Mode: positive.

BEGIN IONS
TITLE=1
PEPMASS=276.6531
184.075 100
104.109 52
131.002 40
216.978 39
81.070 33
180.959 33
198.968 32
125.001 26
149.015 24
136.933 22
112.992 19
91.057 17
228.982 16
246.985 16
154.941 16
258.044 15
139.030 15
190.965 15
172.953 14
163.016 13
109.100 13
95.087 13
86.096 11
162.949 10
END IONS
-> Not annotated. It comes off at 421 s.

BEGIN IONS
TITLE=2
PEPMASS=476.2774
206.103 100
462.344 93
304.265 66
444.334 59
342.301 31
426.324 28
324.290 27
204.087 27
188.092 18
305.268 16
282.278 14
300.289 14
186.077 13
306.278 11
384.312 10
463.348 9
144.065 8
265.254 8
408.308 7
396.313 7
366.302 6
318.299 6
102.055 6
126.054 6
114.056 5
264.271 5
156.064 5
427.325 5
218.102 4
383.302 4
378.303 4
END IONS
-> Best ion formula, uncertain: C23H43NO7P+. This scan alone may not settle the call. It comes off at 376 s.

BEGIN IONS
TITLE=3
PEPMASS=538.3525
184.074 100 C5H15NO4P+
520.341 30 C26H51NO7P+ (H2O lost)
104.107 22 C5H14NO+
521.346 11
398.292 6 C22H40NO5+
185.076 6
144.065 6 C6H10NO3+
142.050 5 C6H8NO3+
500.322 4
502.328 4 C26H49NO6P+ (2 H2O lost)
END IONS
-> C26H53NO8P+; most likely C26H52NO8P as [M+H]+. No structure assigned. It comes off at 364 s.

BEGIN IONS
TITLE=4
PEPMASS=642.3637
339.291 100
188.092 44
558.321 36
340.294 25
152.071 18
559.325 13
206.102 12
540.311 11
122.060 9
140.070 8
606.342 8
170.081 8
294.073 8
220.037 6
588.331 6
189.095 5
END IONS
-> Candidate ion formulas, none certain: C36H52NO9+ 0.54. Top candidate: [M+H]+ of C36H51NO9. If C36H52NO9+: main product ions: 606.342 C36H48NO7+, 588.331 C36H46NO6+, 558.321 C35H44NO5+, 339.291 C21H39O3+, 206.102 C8H16NO5+, 188.092 C8H14NO4+, 170.081 C8H12NO3+, 152.071 C8H10NO2+, 140.070 C7H10NO2+, 122.060 C7H8NO+. It comes off at 418 s.

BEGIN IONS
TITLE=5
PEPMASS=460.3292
158.081 100 C7H12NO3+
396.313 69 C23H42NO4+ (CH2O2 + H2O lost)
156.066 62 C7H10NO3+
414.323 60 C23H44NO5+ (CH2O2 lost)
186.076 39 C8H12NO4+
114.055 37 C5H8NO2+
440.303 29
202.071 25 C8H12NO5+
397.314 22
128.071 20 C6H10NO2+
415.326 19
458.311 19
394.295 17 C23H40NO4+ (CH6O3 lost)
460.328 16 C24H46NO7+ precursor
204.087 14 C8H14NO5+
112.076 13 C6H10NO+
348.291 13 C22H38NO2+
441.309 12
160.057 10
378.301 10 C23H40NO3+ (CH6O4 lost)
350.305 10 C22H40NO2+
159.082 10
422.292 10
366.302 9 C22H40NO3+ (C2H6O4 lost)
406.298 8 C24H40NO4+ (3 H2O lost)
442.317 7 C24H44NO6+ (H2O lost)
395.299 6
368.320 6 C22H42NO3+ (C2H4O4 lost)
428.337 6
168.067 5 C8H10NO3+
115.061 5
140.071 5 C7H10NO2+
446.348 5
199.146 4 C15H19+
157.071 4
END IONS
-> C24H46NO7+; most likely C24H45NO7 as [M+H]+. No structure assigned. It comes off at 395 s.

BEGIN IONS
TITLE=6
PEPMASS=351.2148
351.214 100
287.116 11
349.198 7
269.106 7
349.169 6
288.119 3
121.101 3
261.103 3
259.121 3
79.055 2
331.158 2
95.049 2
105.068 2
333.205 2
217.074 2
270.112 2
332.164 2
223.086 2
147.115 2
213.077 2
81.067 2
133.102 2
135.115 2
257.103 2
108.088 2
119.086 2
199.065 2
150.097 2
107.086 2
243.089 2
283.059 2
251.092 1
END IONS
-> Best ion formula, uncertain: C20H31O5+. This scan alone may not settle the call. It comes off at 300 s.

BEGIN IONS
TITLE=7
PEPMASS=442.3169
424.307 100 C24H42NO5+ (H2O lost)
168.065 46 C8H10NO3+
406.298 29 C24H40NO4+ (2 H2O lost)
425.310 28
170.082 20 C8H12NO3+
124.039 16 C6H6NO2+
186.076 15 C8H12NO4+
360.290 14 C23H38NO2+ (CH6O4 lost)
144.065 13 C6H10NO3+
407.300 11
378.302 8 C23H40NO3+ (CH2O2 + H2O lost)
152.071 7 C8H10NO2+
158.083 7 C7H12NO3+
142.051 7 C6H8NO3+
442.322 7 C24H44NO6+ precursor
182.082 6 C9H12NO3+
140.071 6 C7H10NO2+
169.069 5
358.279 5
426.314 5
440.303 4
376.287 4 C23H38NO3+ (CH6O3 lost)
98.059 4 C5H8NO+
END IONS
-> Best ion formula, uncertain: C24H44NO6+. It comes off at 387 s.

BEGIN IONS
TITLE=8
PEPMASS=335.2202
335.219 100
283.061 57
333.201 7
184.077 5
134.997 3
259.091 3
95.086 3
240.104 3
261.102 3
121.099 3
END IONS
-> The ion is C18H32NaO4+. This scan alone may not settle the call. It comes off at 364 s.

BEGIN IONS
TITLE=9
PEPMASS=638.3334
335.259 100 C21H35O3+
188.091 42 C8H14NO4+
554.288 40 C28H45NO8P+ (CH8O4 lost)
336.262 16
536.285 15
206.104 14 C8H16NO5+
152.069 14 C8H10NO2+
555.289 14
294.075 12
170.081 10 C8H12NO3+
122.061 9 C7H8NO+
602.310 8 C29H49NO10P+ (2 H2O lost)
140.068 7
635.360 5
537.284 5 C25H46O10P+
220.035 5
585.302 4 C26H50O12P+ (C3H3N lost)
END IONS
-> [M+H]+ of C29H52NO12P; a weak lead is Hexosyl LPE 18:3, CCC=CCC=CCC=CCCCCCCCC(=O)OC(CO)COP(=O)(O)OCCNC1OC(CO)C(O)C(O)C1O or something close to it. This scan alone may not settle the call. It comes off at 382 s.
Possible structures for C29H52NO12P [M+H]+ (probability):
- Hexosyl LPE 18:3, CCC=CCC=CCC=CCCCCCCCC(=O)OC(CO)COP(=O)(O)OCCNC1OC(CO)C(O)C(O)C1O, p=15%
- CCC=CCC=CCC=CCCCCCCCC(=O)OCC(O)COP(=O)(O)OCCNCC1(O)OCC(O)C(O)C1O (in silico), p=6%
- CCC=CCC=CCC=CCCCCCCCC(=O)OC(CO)COP(=O)(O)OCCNCC1(O)OCC(O)C(O)C1O (in silico), p=3%
- something else, p=76%

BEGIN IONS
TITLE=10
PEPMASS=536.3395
184.073 100 C5H15NO4P+
536.335 36 C26H51NO8P+ precursor
104.107 30 C5H14NO+
144.065 17 C6H10NO3+
142.050 17 C6H8NO3+
398.291 10 C22H40NO5+
500.323 9
518.329 8 C26H49NO7P+ (H2O lost)
380.281 7 C22H38NO4+
185.074 7
400.310 6
502.336 6
125.000 6 C2H6O4P+
118.050 6 C4H8NO3+
382.296 5 C22H40NO4+
244.080 5
440.298 5
202.071 5 C8H12NO5+
520.346 4
END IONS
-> Tentatively the lipid LPC 18:2;O (C26H50NO8P, [M+H]+). This scan alone may not settle the call. It comes off at 370 s.

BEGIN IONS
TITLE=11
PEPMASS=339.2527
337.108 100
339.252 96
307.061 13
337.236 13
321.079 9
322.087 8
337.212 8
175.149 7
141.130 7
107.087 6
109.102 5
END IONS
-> Small ions: 109.102 C8H13+, 107.087 C8H11+. It comes off at 404 s.

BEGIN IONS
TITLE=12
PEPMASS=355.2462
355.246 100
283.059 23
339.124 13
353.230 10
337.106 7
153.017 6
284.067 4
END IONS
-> The ion is C18H36NaO5+. Another ion of the same compound would help confirm this. It comes off at 308 s.

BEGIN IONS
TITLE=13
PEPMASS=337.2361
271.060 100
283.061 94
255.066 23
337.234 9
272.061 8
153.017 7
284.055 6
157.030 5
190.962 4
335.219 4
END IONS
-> Best ion formula, uncertain: C18H34NaO4+. This scan alone may not settle the call. Much of the strong signal is not assigned to this ion. It comes off at 381 s.

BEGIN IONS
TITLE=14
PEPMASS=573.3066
313.274 100 C19H37O3+
314.279 22
155.010 13 C3H8O5P+
571.359 8
127.040 7 C6H7O3+
239.237 6 C16H31O+
173.020 5 C3H10O6P+
END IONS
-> Likely the lipid LPI 16:0 (C25H49O12P, [M+H]+). It comes off at 414 s.

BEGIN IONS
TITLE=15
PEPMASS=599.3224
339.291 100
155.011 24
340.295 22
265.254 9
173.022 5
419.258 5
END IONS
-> Candidate ion formulas, none certain: C27H52O12P+ 0.18. It comes off at 430 s.

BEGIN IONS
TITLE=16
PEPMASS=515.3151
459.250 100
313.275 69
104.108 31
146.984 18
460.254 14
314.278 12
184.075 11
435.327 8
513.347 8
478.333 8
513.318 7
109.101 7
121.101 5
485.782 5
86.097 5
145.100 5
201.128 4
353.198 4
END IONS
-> Precursor loses C4H8 to 459.250. Small ions: 104.108 C5H14NO+. Commonly read as 104.108 (choline), though other structures fit. It comes off at 423 s.

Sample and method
Source given for the study: food metagenome
Mass spectrometer: maXis
Sample metadata: method: C18 reverse phase, positive ESI, maXis Impact HD; material: food
Data set: GFOP - Food - Plate1-26;28
Tags: Food, Global FoodOmics, GFOP, Beverage
